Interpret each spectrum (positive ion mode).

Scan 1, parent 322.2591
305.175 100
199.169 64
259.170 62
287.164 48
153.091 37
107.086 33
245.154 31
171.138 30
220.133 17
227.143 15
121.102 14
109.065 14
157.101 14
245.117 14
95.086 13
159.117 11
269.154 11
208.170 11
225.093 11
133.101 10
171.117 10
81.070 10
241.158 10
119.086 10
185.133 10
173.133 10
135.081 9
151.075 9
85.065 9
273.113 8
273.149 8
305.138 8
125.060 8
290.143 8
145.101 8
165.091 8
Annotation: Composition C16H36NO5+; not identified further. Some main peaks are unassigned, so the spectrum may be mixed. It comes off at 536 s.

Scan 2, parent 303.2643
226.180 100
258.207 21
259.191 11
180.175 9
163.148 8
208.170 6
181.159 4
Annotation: Tentative composition C16H35N2O3+. It comes off at 538 s.
Assigned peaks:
m/z 258.207 C14H28NO3+ loss of C2H7N
m/z 226.180 C13H24NO2+ loss of C3H11NO
m/z 208.170 C13H22NO+ loss of C3H13NO2
m/z 163.148 C12H19+

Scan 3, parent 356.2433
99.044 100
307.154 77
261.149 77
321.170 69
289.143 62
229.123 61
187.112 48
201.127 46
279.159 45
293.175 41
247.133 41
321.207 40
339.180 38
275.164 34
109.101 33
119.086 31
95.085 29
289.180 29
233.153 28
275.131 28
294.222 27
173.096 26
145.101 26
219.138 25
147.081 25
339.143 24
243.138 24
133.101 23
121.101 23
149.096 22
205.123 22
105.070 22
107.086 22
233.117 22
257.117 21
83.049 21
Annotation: Tentative composition C19H34NO5+. It comes off at 538 s.
Assigned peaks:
m/z 321.207 C19H29O4+ loss of H2O + NH3
m/z 293.175 C17H25O4+ loss of C2H9NO
m/z 289.180 C18H25O3+ loss of CH9NO2
m/z 279.159 C16H23O4+ loss of C3H11NO
m/z 275.164 C17H23O3+ loss of C2H11NO2
m/z 261.149 C16H21O3+ loss of C3H13NO2
m/z 243.138 C16H19O2+
m/z 187.112 C13H15O+
m/z 173.096 C12H13O+
m/z 149.096 C10H13O+
m/z 147.081 C10H11O+
m/z 145.101 C11H13+
m/z 133.101 C10H13+
m/z 121.101 C9H13+
m/z 119.086 C9H11+
m/z 109.101 C8H13+
m/z 107.086 C8H11+
m/z 105.070 C8H9+
m/z 99.044 C5H7O2+
m/z 95.085 C7H11+
m/z 83.049 C5H7O+

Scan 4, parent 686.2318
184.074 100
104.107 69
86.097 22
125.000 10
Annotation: Fragments with one fitting formula: 104.107 C5H14NO+, 86.097 C5H12N+. Formula candidates: C34H37N3NaO11+ (92% of fragment height). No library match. It comes off at 535 s.

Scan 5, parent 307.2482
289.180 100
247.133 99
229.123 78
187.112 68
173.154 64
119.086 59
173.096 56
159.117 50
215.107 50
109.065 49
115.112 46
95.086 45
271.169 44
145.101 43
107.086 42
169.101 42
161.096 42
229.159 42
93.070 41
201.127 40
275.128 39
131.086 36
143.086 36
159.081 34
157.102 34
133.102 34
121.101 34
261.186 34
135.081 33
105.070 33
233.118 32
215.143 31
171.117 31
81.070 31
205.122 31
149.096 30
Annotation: Likely formula C16H34O5 ([M+H]+, ion C16H35O5+). It comes off at 541 s.

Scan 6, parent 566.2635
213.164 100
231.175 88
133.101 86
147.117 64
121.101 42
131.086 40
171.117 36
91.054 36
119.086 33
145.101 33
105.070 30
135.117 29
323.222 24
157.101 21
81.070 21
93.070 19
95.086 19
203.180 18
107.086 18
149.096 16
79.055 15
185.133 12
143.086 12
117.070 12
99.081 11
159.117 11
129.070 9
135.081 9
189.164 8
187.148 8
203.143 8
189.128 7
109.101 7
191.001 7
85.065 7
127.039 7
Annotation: A weak lead: SQMG 16:4, C25H40O11S, [M+NH4]+. It comes off at 540 s.
Assigned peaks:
m/z 323.222 C19H31O4+
m/z 231.175 C16H23O+
m/z 213.164 C16H21+
m/z 203.180 C15H23+
m/z 203.143 C14H19O+
m/z 191.001 C6H7O5S+
m/z 189.164 C14H21+
m/z 189.128 C13H17O+
m/z 187.148 C14H19+
m/z 185.133 C14H17+
m/z 171.117 C13H15+
m/z 159.117 C12H15+
m/z 157.101 C12H13+
m/z 149.096 C10H13O+
m/z 147.117 C11H15+
m/z 145.101 C11H13+
m/z 143.086 C11H11+
m/z 135.117 C10H15+
m/z 135.081 C9H11O+
m/z 133.101 C10H13+
m/z 131.086 C10H11+
m/z 129.070 C10H9+
m/z 127.039 C6H7O3+
m/z 121.101 C9H13+
m/z 119.086 C9H11+
m/z 117.070 C9H9+
m/z 109.101 C8H13+
m/z 107.086 C8H11+
m/z 105.070 C8H9+
m/z 99.081 C6H11O+
m/z 95.086 C7H11+
m/z 93.070 C7H9+
m/z 91.054 C7H7+
m/z 85.065 C5H9O+
m/z 81.070 C6H9+
m/z 79.055 C6H7+

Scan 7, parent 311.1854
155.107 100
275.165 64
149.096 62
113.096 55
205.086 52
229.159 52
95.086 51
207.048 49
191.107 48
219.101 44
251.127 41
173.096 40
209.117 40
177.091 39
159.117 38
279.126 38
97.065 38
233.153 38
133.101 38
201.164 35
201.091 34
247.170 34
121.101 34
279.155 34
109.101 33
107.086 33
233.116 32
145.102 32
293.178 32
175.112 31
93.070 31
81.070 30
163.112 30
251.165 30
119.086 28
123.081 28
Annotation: Likely formula C17H26O5 ([M+H]+, ion C17H27O5+). It comes off at 540 s.
Assigned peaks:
m/z 275.165 C17H23O3+ loss of 2 H2O
m/z 251.165 C15H23O3+ loss of C2H4O2
m/z 247.170 C16H23O2+ loss of CH2O2 + H2O
m/z 233.153 C15H21O2+ loss of C2H6O3
m/z 229.159 C16H21O+ loss of CH6O4
m/z 209.117 C12H17O3+
m/z 201.164 C15H21+
m/z 191.107 C12H15O2+
m/z 177.091 C11H13O2+
m/z 175.112 C12H15O+
m/z 163.112 C11H15O+
m/z 159.117 C12H15+
m/z 155.107 C9H15O2+
m/z 149.096 C10H13O+
m/z 145.102 C11H13+
m/z 133.101 C10H13+
m/z 123.081 C8H11O+
m/z 121.101 C9H13+
m/z 119.086 C9H11+
m/z 113.096 C7H13O+
m/z 109.101 C8H13+
m/z 107.086 C8H11+
m/z 97.065 C6H9O+
m/z 95.086 C7H11+
m/z 93.070 C7H9+
m/z 81.070 C6H9+
Chance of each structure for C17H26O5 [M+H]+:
CC1CCC2(C)C(C)C(=O)OC3OC4(C)CCC1(C)C32OO4 (8%)
CC(C)C1CC2CC(=O)OC3OC4(C)CCC(C1C)C23OO4 (6%)
CCCC1C(=O)OC2OC3(C)CCC4C(C)CCC1C24OO3 (4%)
CC(C)C1C(=O)OC2OC3(C)CCC4C(C)CCC1C24OO3 (3%)
CCCCC12CCC3C(C)CCC4CC(=O)OC(O1)C43OO2 (3%)
other (76%)

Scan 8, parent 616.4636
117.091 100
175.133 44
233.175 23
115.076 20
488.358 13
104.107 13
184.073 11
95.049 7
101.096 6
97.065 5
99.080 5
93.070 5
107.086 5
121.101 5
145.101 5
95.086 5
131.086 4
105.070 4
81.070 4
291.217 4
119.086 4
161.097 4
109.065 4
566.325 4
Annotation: [M+NH4]+ of C30H62O11; probably PPG (10), CC(O)COC(C)COC(C)COC(C)COC(C)COC(C)COC(C)COC(C)COC(C)COC(C)CO or a near isomer. Likely class: Organooxygen compounds. It comes off at 540 s.
Assigned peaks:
m/z 291.217 C15H31O5+
m/z 233.175 C12H25O4+
m/z 184.073 C9H12O4+•
m/z 175.133 C9H19O3+
m/z 161.097 C11H13O+
m/z 145.101 C11H13+
m/z 131.086 C10H11+
m/z 121.101 C9H13+
m/z 119.086 C9H11+
m/z 117.091 C6H13O2+
m/z 115.076 C6H11O2+
m/z 109.065 C7H9O+
m/z 107.086 C8H11+
m/z 105.070 C8H9+
m/z 101.096 C6H13O+
m/z 99.080 C6H11O+
m/z 97.065 C6H9O+
m/z 95.086 C7H11+
m/z 95.049 C6H7O+
m/z 93.070 C7H9+
m/z 81.070 C6H9+
Chance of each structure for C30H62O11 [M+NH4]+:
PPG (10), CC(O)COC(C)COC(C)COC(C)COC(C)COC(C)COC(C)COC(C)COC(C)COC(C)CO (41%)
other (59%)

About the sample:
Source given for the study: Ocean Environmental Samples
Acquired on: Q Exactive
Study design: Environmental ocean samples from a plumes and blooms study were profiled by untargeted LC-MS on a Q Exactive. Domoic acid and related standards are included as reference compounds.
Method: Q Exactive LC-MS
Project: 220420 PlumesBlooms EnvMetabOrbi
